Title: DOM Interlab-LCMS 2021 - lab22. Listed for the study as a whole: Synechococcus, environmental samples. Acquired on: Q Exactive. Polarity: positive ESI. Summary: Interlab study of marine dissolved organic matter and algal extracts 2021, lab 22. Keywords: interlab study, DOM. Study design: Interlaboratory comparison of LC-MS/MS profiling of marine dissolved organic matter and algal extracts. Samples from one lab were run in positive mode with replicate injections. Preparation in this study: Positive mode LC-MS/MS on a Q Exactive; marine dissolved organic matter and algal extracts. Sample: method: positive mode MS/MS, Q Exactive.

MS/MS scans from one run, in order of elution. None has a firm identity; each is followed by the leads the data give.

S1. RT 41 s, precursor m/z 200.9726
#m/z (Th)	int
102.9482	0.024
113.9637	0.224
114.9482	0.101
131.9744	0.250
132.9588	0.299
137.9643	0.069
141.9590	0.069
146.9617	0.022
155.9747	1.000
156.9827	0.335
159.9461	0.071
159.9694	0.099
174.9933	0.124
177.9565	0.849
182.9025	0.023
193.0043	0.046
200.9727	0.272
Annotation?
Reads as inorganic or metal-containing ion.

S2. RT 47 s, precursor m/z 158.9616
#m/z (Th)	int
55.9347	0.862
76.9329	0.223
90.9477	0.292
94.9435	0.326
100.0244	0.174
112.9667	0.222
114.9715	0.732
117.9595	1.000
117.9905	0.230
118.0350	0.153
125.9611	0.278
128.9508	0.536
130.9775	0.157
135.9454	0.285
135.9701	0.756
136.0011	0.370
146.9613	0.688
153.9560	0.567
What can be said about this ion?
Reads as inorganic or metal-containing ion.

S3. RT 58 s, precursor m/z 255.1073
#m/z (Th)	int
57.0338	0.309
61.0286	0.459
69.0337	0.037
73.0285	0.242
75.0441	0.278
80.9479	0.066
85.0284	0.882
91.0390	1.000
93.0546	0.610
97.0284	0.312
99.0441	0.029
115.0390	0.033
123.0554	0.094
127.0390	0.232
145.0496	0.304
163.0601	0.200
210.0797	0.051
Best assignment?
Tentatively OCC(O)COC1OC(CO)C(O)C(O)C1O or a related isomer (C9H18O8, [M+H]+).
Ranked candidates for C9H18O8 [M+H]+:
- OCC(O)COC1OC(CO)C(O)C(O)C1O: 0.51
- 2-(alpha-galactosyl)glycerol, OCC(CO)OC1OC(CO)C(O)C(O)C1O: 0.23
- OCC(O)COC1(O)COC(C(O)CO)C1O: 0.03
- none of these: 0.23
Peak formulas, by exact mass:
- 57.0338 C3H5O+
- 61.0286 C2H5O2+
- 73.0285 C3H5O2+
- 75.0441 C3H7O2+
- 85.0284 C4H5O2+
- 91.0390 C3H7O3+
- 93.0546 C3H9O3+
- 97.0284 C5H5O2+
- 127.0390 C6H7O3+
- 145.0496 C6H9O4+
- 163.0601 C6H11O5+

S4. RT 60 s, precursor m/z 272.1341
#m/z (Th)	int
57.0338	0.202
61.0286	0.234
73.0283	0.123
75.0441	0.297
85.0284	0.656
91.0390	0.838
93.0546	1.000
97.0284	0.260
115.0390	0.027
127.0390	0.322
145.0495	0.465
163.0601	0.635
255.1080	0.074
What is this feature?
Tentatively 2-(alpha-galactosyl)glycerol, OCC(CO)OC1OC(CO)C(O)C(O)C1O or a related isomer (C9H18O8, [M+NH4]+).
Ranked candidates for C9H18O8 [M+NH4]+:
- 2-(alpha-galactosyl)glycerol, OCC(CO)OC1OC(CO)C(O)C(O)C1O: 0.62
- OCC(O)COC1OC(CO)C(O)C(O)C1O: 0.19
- none of these: 0.19
Peak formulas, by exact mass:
- 57.0338 C3H5O+
- 61.0286 C2H5O2+
- 73.0283 C3H5O2+
- 75.0441 C3H7O2+
- 85.0284 C4H5O2+
- 91.0390 C3H7O3+
- 93.0546 C3H9O3+
- 97.0284 C5H5O2+
- 127.0390 C6H7O3+
- 145.0495 C6H9O4+
- 163.0601 C6H11O5+
- 255.1080 C9H19O8+

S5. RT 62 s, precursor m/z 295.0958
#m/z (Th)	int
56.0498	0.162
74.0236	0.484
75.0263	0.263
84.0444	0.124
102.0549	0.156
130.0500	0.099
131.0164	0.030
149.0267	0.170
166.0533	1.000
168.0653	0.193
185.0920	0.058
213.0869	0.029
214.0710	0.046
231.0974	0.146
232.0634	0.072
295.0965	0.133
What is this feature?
Tentatively gamma-Glutamyl-methionine sulfoxide, C[S+]([O-])CCC(NC(=O)CCC(N)C(=O)O)C(=O)O (C10H18N2O6S, [M+H]+). Class: Carboxylic acids and derivatives.
Ranked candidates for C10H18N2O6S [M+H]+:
- gamma-Glutamyl-methionine sulfoxide, C[S+]([O-])CCC(NC(=O)CCC(N)C(=O)O)C(=O)O: 0.55
- C[S+]([O-])CCC(NC(=O)C(N)CCC(=O)O)C(=O)O: 0.04
- none of these: 0.41
Peak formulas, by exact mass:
- 56.0498 C3H6N+
- 74.0236 C2H4NO2+
- 75.0263 C3H7S+
- 84.0444 C4H6NO+
- 102.0549 C4H8NO2+
- 130.0500 C5H8NO3+
- 149.0267 C5H9O3S+
- 166.0533 C5H12NO3S+
- 168.0653 C8H10NO3+
- 185.0920 C8H13N2O3+
- 214.0710 C9H12NO5+
- 231.0974 C9H15N2O5+
- 232.0634 C9H14NO4S+
- 295.0965 C10H19N2O6S+ (precursor)

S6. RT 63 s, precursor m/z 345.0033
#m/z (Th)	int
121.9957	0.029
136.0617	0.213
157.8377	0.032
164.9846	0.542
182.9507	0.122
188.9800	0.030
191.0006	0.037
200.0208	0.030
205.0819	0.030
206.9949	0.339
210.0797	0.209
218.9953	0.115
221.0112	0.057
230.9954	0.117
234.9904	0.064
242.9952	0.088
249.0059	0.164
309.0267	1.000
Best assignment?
Neutral losses: HCl to 309.0267, C6H10O5 to 182.9507. Small ions: 136.0617 C5H6N5+. Formula: undetermined. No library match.

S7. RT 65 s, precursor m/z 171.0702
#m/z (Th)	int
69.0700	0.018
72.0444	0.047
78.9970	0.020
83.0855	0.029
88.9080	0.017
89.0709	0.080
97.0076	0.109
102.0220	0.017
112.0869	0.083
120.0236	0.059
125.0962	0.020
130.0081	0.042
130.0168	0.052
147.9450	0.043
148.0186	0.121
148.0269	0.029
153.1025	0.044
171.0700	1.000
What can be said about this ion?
Small ions: 125.0962 C8H13O+, 112.0869 C5H10N3+, 83.0855 C6H11+, 69.0700 C5H9+. Formula: undetermined. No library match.

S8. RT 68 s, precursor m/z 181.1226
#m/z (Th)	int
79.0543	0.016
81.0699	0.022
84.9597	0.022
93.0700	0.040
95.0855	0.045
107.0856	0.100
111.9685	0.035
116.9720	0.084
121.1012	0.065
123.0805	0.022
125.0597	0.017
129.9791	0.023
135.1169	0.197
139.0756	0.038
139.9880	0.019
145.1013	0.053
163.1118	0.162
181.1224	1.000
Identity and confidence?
Tentatively Dihydroactinidiolide, CC1(C)CCCC2(C)OC(=O)C=C12 (C11H16O2, [M+H]+).
Ranked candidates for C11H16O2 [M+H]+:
- Dihydroactinidiolide, CC1(C)CCCC2(C)OC(=O)C=C12: 0.68
- none of these: 0.32
Peak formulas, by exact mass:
- 79.0543 C6H7+
- 81.0699 C6H9+
- 93.0700 C7H9+
- 95.0855 C7H11+
- 107.0856 C8H11+
- 121.1012 C9H13+
- 123.0805 C8H11O+
- 125.0597 C7H9O2+
- 135.1169 C10H15+
- 139.0756 C8H11O2+
- 145.1013 C11H13+
- 163.1118 C11H15O+
- 181.1224 C11H17O2+ (precursor)

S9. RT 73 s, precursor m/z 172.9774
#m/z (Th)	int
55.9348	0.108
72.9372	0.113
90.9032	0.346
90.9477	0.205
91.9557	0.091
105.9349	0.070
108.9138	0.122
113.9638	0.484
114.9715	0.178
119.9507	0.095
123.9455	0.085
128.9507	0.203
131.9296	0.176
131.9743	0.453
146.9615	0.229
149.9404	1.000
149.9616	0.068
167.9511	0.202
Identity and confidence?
Reads as inorganic or metal-containing ion.

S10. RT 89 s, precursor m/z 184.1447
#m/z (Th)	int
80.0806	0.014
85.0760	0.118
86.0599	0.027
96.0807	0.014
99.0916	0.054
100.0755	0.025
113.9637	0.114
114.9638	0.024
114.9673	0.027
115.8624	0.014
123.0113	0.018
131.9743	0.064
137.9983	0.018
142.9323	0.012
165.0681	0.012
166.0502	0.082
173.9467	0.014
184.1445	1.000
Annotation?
Small ions: 100.0755 C5H10NO+, 99.0916 C5H11N2+, 96.0807 C6H10N+, 86.0599 C4H8NO+, 85.0760 C4H9N2+. Formula: undetermined. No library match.

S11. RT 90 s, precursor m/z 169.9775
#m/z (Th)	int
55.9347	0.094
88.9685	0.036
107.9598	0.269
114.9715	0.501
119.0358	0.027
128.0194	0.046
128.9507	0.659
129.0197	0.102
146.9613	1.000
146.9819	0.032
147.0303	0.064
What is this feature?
Reads as inorganic or metal-containing ion.

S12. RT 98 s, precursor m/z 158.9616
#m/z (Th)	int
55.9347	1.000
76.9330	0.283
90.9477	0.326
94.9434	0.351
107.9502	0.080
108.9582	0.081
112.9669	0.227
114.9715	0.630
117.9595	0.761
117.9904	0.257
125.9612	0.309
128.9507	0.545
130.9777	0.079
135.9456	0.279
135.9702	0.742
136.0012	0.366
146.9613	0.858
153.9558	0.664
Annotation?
Reads as inorganic or metal-containing ion.

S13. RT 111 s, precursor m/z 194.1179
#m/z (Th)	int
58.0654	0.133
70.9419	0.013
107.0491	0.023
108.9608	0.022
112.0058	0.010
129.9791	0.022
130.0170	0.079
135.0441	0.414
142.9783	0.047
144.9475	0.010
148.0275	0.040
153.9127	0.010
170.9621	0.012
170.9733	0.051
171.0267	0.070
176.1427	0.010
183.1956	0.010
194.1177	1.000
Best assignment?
Ion formula probably C11H16NO2+. The call may need more than this one scan.
Peak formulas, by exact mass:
- 58.0654 C3H8N+
- 107.0491 C7H7O+
- 135.0441 C8H7O2+
- 194.1177 C11H16NO2+ (precursor)

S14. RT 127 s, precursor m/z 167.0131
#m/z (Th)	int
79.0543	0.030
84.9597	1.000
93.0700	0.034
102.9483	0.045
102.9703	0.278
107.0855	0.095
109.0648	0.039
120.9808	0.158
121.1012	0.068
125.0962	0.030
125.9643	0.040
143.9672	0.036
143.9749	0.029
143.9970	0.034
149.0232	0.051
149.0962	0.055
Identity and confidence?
Reads as inorganic or metal-containing ion.

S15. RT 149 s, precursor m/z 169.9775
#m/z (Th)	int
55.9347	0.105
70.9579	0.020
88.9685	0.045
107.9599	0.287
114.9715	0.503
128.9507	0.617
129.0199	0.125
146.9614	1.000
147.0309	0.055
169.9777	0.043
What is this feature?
Reads as inorganic or metal-containing ion.
